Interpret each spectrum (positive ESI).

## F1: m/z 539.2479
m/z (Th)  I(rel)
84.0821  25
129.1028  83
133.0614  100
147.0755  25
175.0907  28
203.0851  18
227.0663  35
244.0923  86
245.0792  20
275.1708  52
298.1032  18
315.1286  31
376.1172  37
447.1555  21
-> By mass alone: 129.1028 C6H13N2O+. No confident formula. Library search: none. Eluted at 175 s.

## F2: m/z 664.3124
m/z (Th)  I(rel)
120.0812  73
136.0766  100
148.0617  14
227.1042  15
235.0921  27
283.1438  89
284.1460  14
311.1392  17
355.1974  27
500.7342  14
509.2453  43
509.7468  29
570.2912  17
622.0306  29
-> By mass alone: 136.0766 C8H10NO+, 120.0812 C8H10N+. Possible markers: 136.0766 (tyrosine immonium), 120.0812 (phenylalanine immonium). No confident formula. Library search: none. Eluted at 185 s.

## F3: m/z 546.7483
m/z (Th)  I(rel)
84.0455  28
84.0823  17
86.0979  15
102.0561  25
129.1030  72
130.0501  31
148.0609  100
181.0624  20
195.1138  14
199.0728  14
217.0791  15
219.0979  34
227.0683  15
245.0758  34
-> By mass alone: 148.0609 C5H10NO4+, 130.0501 C5H8NO3+, 129.1030 C6H13N2O+. No confident formula. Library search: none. Eluted at 184 s.

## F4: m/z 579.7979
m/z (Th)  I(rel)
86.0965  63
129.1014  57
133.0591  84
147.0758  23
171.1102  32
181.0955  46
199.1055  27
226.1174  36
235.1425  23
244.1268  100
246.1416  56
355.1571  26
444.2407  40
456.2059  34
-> By mass alone: 86.0965 C5H12N+. Possible markers: 86.0965 (leucine or isoleucine immonium). No confident formula. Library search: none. Eluted at 208 s.

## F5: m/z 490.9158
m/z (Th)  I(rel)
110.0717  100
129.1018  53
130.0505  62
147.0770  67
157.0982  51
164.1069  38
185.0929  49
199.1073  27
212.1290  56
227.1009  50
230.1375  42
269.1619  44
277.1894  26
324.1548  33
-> By mass alone: 157.0982 C7H13N2O2+, 147.0770 C5H11N2O3+, 130.0505 C5H8NO3+, 110.0717 C5H8N3+. Possible markers: 110.0717 (histidine immonium). No confident formula. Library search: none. Eluted at 197 s.

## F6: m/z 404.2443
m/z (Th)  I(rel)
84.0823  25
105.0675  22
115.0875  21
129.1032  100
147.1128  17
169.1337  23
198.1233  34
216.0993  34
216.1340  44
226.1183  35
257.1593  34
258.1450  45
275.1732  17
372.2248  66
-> By mass alone: 147.1128 C6H15N2O2+, 129.1032 C6H13N2O+, 115.0875 C5H11N2O+. No confident formula. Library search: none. Eluted at 187 s.

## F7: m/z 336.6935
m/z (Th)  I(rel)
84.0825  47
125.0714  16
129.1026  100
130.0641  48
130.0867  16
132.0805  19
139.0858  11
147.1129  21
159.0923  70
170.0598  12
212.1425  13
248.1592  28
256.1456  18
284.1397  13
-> By mass alone: 130.0867 C6H12NO2+, 129.1026 C6H13N2O+, 125.0714 C6H9N2O+. No confident formula. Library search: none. Eluted at 178 s.

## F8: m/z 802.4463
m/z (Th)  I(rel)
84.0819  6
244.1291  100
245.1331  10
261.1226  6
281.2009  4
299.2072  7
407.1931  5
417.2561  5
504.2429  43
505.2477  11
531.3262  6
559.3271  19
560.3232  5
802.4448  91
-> Tentatively CC(NC(=O)C(N)CCCCN)C(=O)NC(C(=O)N1CCCC1C(=O)NC(Cc1ccc(O)cc1)C(=O)N1CCCC1C(=O)NC(CCC(N)=O)C(=O)O)C(C)C or a related isomer (C38H59N9O10, [M+H]+). Estimated probability 0.52. Eluted at 169 s.
Ranked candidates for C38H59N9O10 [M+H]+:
  CC(NC(=O)C(N)CCCCN)C(=O)NC(C(=O)N1CCCC1C(=O)NC(Cc1ccc(O)cc1)C(=O)N1CCCC1C(=O)NC(CCC(N)=O)C(=O)O)C(C)C (52%)
  CC(N)C(=O)NC(CCCCN)C(=O)NC(C(=O)N1CCCC1C(=O)NC(Cc1ccc(O)cc1)C(=O)N1CCCC1C(=O)NC(CCC(N)=O)C(=O)O)C(C)C (in silico) (4%)
  other (44%)
Peak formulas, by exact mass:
  802.4448: C38H60N9O10+ precursor
  531.3262: C22H43N8O7+
  504.2429: C19H34N7O9+
  244.1291: C10H18N3O4+
  84.0819: C5H10N+

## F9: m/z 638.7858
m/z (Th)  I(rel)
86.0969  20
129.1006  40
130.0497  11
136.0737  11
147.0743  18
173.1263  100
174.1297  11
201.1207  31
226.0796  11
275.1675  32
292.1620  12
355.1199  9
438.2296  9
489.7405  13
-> By mass alone: 130.0497 C5H8NO3+, 86.0969 C5H12N+. Possible markers: 86.0969 (leucine or isoleucine immonium). No confident formula. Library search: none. Eluted at 209 s.

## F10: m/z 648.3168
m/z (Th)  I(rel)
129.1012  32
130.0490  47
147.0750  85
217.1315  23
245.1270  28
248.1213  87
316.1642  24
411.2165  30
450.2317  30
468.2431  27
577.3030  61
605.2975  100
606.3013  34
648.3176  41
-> No confident formula. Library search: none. Eluted at 205 s.

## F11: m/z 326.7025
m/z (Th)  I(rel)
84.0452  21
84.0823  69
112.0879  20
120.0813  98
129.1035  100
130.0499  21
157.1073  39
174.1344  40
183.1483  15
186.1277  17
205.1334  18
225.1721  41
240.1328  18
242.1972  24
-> By mass alone: 120.0813 C8H10N+, 84.0452 C4H6NO+. Possible markers: 120.0813 (phenylalanine immonium), 84.0452 (glutamate or glutamine fragment). No confident formula. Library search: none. Eluted at 185 s.

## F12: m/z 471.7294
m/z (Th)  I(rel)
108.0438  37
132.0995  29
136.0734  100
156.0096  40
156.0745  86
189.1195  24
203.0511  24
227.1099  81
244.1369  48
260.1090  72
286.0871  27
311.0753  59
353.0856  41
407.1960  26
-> No confident formula. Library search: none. Eluted at 214 s.

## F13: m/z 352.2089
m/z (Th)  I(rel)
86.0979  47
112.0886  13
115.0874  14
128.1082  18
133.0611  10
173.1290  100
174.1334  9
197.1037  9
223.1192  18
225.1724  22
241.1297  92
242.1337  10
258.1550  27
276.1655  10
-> By mass alone: 173.1290 C8H17N2O2+, 115.0874 C5H11N2O+. No confident formula. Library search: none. Eluted at 92 s.

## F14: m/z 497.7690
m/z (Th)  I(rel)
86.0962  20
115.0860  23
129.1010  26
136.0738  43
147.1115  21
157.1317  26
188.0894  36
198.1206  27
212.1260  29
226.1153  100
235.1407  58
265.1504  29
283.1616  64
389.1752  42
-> By mass alone: 86.0962 C5H12N+. Possible markers: 86.0962 (leucine or isoleucine immonium). No confident formula. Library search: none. Eluted at 211 s.

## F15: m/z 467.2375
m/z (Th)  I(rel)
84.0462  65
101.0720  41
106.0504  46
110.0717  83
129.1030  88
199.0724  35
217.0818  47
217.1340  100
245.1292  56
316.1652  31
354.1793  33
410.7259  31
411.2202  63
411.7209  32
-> By mass alone: 129.1030 C6H13N2O+, 110.0717 C5H8N3+, 106.0504 C3H8NO3+. Possible markers: 110.0717 (histidine immonium). No confident formula. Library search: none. Eluted at 187 s.

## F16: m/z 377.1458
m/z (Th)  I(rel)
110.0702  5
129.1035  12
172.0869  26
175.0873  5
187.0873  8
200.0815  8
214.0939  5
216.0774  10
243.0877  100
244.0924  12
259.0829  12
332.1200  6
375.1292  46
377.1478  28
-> [M+H]+ of C17H20N4O6; best candidate, uncertain: Riboflavin, Cc1cc2nc3c(=O)[nH]c(=O)nc-3n(CC(O)C(O)C(O)CO)c2cc1C. Estimated probability 0.65. Eluted at 195 s.
Ranked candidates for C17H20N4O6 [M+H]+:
  Riboflavin, Cc1cc2nc3c(=O)[nH]c(=O)nc-3n(CC(O)C(O)C(O)CO)c2cc1C (65%)
  Cc1cc2nc3[nH]c(=O)n(CC(O)C(O)C(O)CO)c(=O)c3nc2cc1C (11%)
  Cc1cc2nc(-c3nnco3)c(=O)n(CC(O)C(O)C(O)CO)c2cc1C (6%)
  Cc1cccc2c1nc1c(=O)n(C)c(=O)nc-1n2CC(O)C(O)C(O)CO (5%)
  other (13%)
Peak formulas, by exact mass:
  377.1478: C17H21N4O6+ precursor
  259.0829: C12H11N4O3+
  216.0774: C11H10N3O2+
  187.0873: C11H11N2O+
  175.0873: C10H11N2O+
  172.0869: C10H10N3+
  129.1035: C6H13N2O+

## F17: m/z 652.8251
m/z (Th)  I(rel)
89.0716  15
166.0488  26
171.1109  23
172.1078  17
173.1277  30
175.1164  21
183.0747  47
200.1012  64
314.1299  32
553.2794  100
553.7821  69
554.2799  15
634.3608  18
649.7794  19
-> By mass alone: 89.0716 C3H9N2O+. No confident formula. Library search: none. Eluted at 208 s.

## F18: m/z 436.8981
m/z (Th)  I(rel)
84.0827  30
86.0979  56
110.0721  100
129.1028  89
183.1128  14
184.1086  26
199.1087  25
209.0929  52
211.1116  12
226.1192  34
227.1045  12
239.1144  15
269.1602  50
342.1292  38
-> By mass alone: 129.1028 C6H13N2O+. No confident formula. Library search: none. Eluted at 196 s.

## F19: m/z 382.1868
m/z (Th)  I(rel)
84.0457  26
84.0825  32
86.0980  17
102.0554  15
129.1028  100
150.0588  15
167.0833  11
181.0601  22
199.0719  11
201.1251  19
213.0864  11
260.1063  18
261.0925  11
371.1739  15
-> By mass alone: 129.1028 C6H13N2O+, 102.0554 C4H8NO2+. No confident formula. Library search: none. Eluted at 97 s.

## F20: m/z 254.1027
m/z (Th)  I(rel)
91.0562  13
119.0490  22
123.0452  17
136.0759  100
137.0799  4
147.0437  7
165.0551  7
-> [M+H]+ of C12H15NO5; best candidate, uncertain: N-Lactoyl-tyrosine (N-Lac-Tyr), CC(O)C(=O)NC(Cc1ccc(O)cc1)C(=O)O. Likely class: Carboxylic acids and derivatives. Estimated probability 0.67. Eluted at 92 s.
Ranked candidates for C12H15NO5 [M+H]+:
  N-Lactoyl-tyrosine (N-Lac-Tyr), CC(O)C(=O)NC(Cc1ccc(O)cc1)C(=O)O (67%)
  other (33%)
Peak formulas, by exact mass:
  165.0551: C9H9O3+ loss of C3H7NO2
  147.0437: C9H7O2+
  136.0759: C8H10NO+
  123.0452: C7H7O2+
  119.0490: C8H7O+

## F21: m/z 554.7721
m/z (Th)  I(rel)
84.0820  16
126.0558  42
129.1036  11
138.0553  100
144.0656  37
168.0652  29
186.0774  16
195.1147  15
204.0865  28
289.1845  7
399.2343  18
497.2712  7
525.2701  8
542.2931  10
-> By mass alone: 144.0656 C6H10NO3+, 138.0553 C7H8NO2+, 126.0558 C6H8NO2+. No confident formula. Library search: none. Eluted at 59 s.

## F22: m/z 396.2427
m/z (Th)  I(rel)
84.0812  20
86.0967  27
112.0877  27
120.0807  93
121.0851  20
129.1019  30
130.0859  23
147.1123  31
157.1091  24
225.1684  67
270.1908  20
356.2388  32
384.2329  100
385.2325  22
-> By mass alone: 157.1091 C6H13N4O+, 120.0807 C8H10N+, 86.0967 C5H12N+, 84.0812 C5H10N+. Possible markers: 120.0807 (phenylalanine immonium), 86.0967 (leucine or isoleucine immonium), 84.0812 (lysine or pipecolate immonium). No confident formula. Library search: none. Eluted at 205 s.

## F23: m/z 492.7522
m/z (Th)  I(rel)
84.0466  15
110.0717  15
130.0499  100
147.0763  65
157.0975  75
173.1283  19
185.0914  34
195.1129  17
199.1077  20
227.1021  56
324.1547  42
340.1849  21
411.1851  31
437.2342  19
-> By mass alone: 157.0975 C7H13N2O2+, 147.0763 C5H11N2O3+, 130.0499 C5H8NO3+, 110.0717 C5H8N3+. No confident formula. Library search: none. Eluted at 198 s.

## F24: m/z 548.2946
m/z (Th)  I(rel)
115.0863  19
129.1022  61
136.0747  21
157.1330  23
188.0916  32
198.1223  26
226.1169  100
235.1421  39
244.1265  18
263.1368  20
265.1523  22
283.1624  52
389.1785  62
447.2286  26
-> No confident formula. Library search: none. Eluted at 216 s.

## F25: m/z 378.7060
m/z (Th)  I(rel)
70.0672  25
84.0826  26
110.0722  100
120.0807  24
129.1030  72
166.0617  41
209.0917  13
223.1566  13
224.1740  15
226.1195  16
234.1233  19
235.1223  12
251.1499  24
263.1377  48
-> By mass alone: 129.1030 C6H13N2O+, 120.0807 C8H10N+. Possible markers: 120.0807 (phenylalanine immonium). No confident formula. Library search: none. Eluted at 190 s.

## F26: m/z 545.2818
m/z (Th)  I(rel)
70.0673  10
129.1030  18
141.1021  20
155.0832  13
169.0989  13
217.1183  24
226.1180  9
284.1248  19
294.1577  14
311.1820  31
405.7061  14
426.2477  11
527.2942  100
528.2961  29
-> By mass alone: 129.1030 C6H13N2O+. No confident formula. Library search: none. Eluted at 172 s.

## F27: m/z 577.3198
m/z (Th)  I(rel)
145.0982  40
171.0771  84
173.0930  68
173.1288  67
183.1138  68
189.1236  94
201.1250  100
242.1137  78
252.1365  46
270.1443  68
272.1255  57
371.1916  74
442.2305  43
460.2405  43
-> [M+H]+ of C24H44N6O10; probably CC(NC(=O)C(NC(=O)C(CO)NC(=O)C(NC(=O)C(N)C(C)C)C(C)O)C(C)O)C(=O)NC(C(=O)O)C(C)C or a near isomer. Estimated probability 0.71. Eluted at 64 s.
Ranked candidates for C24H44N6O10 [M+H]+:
  CC(NC(=O)C(NC(=O)C(CO)NC(=O)C(NC(=O)C(N)C(C)C)C(C)O)C(C)O)C(=O)NC(C(=O)O)C(C)C (71%)
  other (29%)
Peak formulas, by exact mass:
  460.2405: C19H34N5O8+
  442.2305: C19H32N5O7+
  371.1916: C15H31O10+
  272.1255: C11H18N3O5+
  270.1443: C10H18N6O3+•
  252.1365: C14H20O4+•
  242.1137: C10H16N3O4+
  201.1250: C9H17N2O3+
  189.1236: C8H17N2O3+
  183.1138: C9H15N2O2+
  173.1288: C8H17N2O2+
  173.0930: C7H13N2O3+
  171.0771: C7H11N2O3+
  145.0982: C6H13N2O2+

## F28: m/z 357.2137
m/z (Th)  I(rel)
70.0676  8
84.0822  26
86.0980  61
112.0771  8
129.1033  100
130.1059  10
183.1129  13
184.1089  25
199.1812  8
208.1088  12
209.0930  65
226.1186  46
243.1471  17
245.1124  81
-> Ion formula probably C16H29N4O5+. Estimated probability 0.70. Eluted at 67 s.
Peak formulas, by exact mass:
  226.1186: C10H16N3O3+
  209.0930: C10H13N2O3+
  208.1088: C10H14N3O2+
  199.1812: C11H23N2O+
  184.1089: C8H14N3O2+
  183.1129: C9H15N2O2+
  129.1033: C6H13N2O+

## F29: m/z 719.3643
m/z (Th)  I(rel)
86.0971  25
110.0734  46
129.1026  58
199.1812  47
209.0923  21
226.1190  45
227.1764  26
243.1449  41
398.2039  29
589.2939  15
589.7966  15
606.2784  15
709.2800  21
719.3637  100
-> By mass alone: 129.1026 C6H13N2O+, 86.0971 C5H12N+. Possible markers: 86.0971 (leucine or isoleucine immonium). No confident formula. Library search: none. Eluted at 194 s.

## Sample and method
Source given for the study: food fermentation metagenome
Acquired on: maXis
Preparation in this study: Ethanol extraction (FoodOmics protocol); C18 reversed-phase UHPLC on a Bruker maXis Impact QTOF, positive polarity, LC-MS and LC-MS/MS.
Material: yogurt (milk with yogurt culture)
Method: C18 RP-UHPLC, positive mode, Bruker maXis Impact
Treatment: fermented with yogurt culture
Extract: ethanol
Title: Qiime2 Metabolomics Plugin - Tutorial - Longitudinal Data
